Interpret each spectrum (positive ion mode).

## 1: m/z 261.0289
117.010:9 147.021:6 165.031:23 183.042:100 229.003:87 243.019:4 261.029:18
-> Likely metal adduct ion. Eluted at 142 s.

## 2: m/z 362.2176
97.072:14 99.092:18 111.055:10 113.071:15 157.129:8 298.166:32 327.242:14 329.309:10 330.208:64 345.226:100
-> Low-mass fragments fit 113.071 C5H9N2O+, 111.055 C5H7N2O+, 99.092 C5H11N2+. Eluted at 144 s.

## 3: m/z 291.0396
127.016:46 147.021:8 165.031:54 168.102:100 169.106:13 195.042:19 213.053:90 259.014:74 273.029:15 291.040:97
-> Likely metal adduct ion. Eluted at 146 s.

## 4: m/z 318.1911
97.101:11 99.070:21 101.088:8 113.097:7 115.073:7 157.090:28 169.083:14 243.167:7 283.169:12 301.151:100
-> Composition C15H28NO6+; not identified further. This scan alone may not settle the call. Eluted at 146 s.

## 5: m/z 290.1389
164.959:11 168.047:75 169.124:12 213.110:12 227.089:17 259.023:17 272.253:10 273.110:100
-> Ion formula probably C16H20NO4+. This scan alone may not settle the call. Eluted at 148 s.

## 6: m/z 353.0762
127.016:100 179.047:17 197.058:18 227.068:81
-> C9H23O10P2+; most likely C9H22O10P2 as [M+H]+. No structure assigned. Eluted at 148 s.
Peak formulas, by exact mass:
227.068 = C7H16O6P+
197.058 = C6H14O5P+
179.047 = C6H12O4P+
127.016 = C2H8O4P+
Possible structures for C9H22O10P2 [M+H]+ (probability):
COP(=O)(OC)OCC(CO)(CO)COP(=O)(OC)OC (in silico) (18%)
other (82%)

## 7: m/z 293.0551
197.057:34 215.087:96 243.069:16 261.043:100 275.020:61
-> Likely inorganic or metal-containing ion. This scan alone may not settle the call. Eluted at 150 s.

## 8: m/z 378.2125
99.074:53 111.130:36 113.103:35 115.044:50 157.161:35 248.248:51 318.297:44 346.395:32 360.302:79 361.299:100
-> Ion formula probably C17H32NO8+. This ion alone may not settle the call. Eluted at 151 s.

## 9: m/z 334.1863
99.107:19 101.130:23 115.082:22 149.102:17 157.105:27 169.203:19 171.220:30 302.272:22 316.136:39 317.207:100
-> Composition C15H28NO7+; not identified further. This scan alone may not settle the call. Eluted at 151 s.

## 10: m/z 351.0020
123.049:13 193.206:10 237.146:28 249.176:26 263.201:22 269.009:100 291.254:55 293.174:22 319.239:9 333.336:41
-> Likely salt cluster ion: C8H12O8Na5+. This scan alone may not settle the call. Eluted at 162 s.

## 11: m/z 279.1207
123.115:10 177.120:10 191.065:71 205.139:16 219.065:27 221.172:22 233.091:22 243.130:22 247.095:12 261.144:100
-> Ion formula probably C13H20NaO5+. This scan alone may not settle the call. Eluted at 164 s.

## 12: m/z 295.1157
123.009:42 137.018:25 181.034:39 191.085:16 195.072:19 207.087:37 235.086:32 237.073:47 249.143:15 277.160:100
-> Ion formula probably C13H20NaO6+. This ion alone may not settle the call. Eluted at 165 s.

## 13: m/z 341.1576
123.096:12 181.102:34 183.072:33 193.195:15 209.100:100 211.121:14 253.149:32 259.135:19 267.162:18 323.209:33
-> Ion formula probably C15H26NaO7+. This scan alone may not settle the call. Eluted at 165 s.

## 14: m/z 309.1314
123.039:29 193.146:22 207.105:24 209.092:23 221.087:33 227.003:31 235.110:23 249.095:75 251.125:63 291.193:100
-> Composition C14H22NaO6+; not identified further. This scan alone may not settle the call. Eluted at 166 s.

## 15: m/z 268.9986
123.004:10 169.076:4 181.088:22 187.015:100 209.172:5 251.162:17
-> Ion formula probably C10H7Cl2N4O+. This scan alone may not settle the call. Much of the strong signal is not assigned to this ion. Eluted at 167 s.

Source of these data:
Instrument: LTQ Velos ETD
Method: LC-MS/MS lipidomics positive mode
Run type: pooled QC
Data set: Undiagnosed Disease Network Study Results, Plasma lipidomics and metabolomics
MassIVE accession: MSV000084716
